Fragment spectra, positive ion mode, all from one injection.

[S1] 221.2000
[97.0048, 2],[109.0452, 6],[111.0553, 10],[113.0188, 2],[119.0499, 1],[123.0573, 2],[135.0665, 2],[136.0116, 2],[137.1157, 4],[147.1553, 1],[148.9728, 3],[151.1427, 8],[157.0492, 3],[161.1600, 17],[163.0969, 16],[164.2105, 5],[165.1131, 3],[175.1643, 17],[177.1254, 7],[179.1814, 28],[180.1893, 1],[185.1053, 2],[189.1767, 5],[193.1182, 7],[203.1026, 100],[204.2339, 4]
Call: Not annotated. Elutes at 0.2 min.

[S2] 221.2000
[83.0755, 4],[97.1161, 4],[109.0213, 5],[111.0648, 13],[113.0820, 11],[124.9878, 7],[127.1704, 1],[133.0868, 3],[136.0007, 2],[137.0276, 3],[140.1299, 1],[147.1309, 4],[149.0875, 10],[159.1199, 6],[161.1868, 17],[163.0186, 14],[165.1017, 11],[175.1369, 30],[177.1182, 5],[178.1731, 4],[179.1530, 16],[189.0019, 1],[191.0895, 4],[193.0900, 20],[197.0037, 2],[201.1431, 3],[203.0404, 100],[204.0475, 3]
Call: Losses from the precursor: C3H6 to 179.1530. Elutes at 1.0 min.

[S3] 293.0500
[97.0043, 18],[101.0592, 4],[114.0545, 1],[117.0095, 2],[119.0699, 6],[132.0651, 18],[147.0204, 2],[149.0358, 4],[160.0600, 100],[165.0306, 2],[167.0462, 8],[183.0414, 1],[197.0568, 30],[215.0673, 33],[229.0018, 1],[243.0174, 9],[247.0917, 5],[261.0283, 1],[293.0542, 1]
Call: Low-mass fragments fit 119.0699 C5H11O3+. Elutes at 2.2 min.

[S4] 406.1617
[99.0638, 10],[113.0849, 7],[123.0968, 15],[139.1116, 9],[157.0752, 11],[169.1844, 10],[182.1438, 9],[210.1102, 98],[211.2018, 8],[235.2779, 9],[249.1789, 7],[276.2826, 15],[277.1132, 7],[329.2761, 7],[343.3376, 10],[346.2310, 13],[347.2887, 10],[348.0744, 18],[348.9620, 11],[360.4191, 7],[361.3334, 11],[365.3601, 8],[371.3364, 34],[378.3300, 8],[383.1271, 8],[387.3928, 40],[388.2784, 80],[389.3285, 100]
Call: Low-mass fragments fit 157.0752 C10H9N2+, 139.1116 C9H15O+. Elutes at 3.2 min.

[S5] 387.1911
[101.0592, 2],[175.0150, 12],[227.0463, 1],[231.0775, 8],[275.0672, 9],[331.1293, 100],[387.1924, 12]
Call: Losses from the precursor: C4H8 to 331.1293. Tentative formulas, best first: C19H32O6P+ 0.60; C24H28NaO3+ 0.09. Top candidate: [M+H]+ of C19H31O6P. If C19H32O6P+: assigned ions: 331.1293 C15H24O6P+, 275.0672 C11H16O6P+, 231.0775 C10H16O4P+, 175.0150 C6H8O4P+. Elutes at 3.7 min.

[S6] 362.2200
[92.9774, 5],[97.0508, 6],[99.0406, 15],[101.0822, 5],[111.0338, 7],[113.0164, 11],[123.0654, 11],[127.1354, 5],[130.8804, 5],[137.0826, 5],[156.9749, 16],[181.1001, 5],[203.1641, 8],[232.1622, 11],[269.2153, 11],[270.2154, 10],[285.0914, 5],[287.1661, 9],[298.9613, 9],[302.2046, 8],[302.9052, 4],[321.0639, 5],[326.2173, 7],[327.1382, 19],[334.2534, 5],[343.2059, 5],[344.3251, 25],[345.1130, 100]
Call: Low-mass fragments fit 101.0822 C3H9N4+, 97.0508 C3H5N4+. Elutes at 5.0 min.

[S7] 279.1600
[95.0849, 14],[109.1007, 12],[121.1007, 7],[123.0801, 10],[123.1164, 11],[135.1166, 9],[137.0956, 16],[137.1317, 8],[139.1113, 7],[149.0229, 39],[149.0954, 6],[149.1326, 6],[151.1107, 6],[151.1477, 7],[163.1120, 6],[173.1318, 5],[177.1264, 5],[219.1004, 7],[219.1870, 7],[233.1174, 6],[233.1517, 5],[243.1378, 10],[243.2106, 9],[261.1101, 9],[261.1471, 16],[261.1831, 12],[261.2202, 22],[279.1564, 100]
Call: Low-mass fragments fit 173.1318 C13H17+, 151.1477 C11H19+, 149.0954 C10H13O+, 139.1113 C9H15O+, 137.1317 C10H17+, 137.0956 C9H13O+, 135.1166 C10H15+, 123.1164 C9H15+, 123.0801 C8H11O+, 121.1007 C9H13+, 109.1007 C8H13+, 95.0849 C7H11+. Elutes at 5.4 min.

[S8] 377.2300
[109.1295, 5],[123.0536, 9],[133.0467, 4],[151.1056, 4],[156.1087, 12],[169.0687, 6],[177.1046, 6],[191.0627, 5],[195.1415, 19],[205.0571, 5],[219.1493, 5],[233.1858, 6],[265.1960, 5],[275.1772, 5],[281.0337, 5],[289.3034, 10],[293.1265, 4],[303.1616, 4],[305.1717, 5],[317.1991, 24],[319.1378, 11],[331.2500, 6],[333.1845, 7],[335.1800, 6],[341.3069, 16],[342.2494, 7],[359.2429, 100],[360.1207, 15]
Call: Ion formula probably C22H33O5+. This scan alone may not settle the call. Some main peaks are unassigned, so the spectrum may be mixed. Elutes at 11.3 min.

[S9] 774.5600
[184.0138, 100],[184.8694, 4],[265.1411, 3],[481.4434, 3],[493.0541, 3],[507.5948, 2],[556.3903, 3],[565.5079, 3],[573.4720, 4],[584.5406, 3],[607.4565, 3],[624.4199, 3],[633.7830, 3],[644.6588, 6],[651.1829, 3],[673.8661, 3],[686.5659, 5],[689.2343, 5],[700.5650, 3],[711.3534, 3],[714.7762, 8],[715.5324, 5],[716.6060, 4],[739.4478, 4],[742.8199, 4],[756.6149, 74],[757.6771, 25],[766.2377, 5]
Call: Ion formula probably C42H81NO9P+. Elutes at 12.5 min.

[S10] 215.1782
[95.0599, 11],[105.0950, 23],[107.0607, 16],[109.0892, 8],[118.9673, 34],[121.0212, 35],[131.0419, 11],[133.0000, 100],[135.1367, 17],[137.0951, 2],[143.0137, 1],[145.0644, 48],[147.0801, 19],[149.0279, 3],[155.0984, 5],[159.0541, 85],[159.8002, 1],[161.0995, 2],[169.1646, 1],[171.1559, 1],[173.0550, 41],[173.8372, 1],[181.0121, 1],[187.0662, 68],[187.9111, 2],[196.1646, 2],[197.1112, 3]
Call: No annotation. Elutes at 28.4 min.

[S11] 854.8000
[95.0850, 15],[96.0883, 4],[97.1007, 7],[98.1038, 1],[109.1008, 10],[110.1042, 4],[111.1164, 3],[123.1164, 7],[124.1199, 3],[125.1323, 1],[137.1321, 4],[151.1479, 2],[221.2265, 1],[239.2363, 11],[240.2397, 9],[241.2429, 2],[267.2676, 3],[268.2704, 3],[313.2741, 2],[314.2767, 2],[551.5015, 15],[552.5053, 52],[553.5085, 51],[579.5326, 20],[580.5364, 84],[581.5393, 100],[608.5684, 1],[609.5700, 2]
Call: Low-mass fragments fit 123.1164 C9H15+, 109.1008 C8H13+, 97.1007 C7H13+, 95.0850 C7H11+. Elutes at 28.6 min.

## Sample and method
Organism or sample type: Homo sapiens
Acquired on: LTQ Velos ETD
Sample: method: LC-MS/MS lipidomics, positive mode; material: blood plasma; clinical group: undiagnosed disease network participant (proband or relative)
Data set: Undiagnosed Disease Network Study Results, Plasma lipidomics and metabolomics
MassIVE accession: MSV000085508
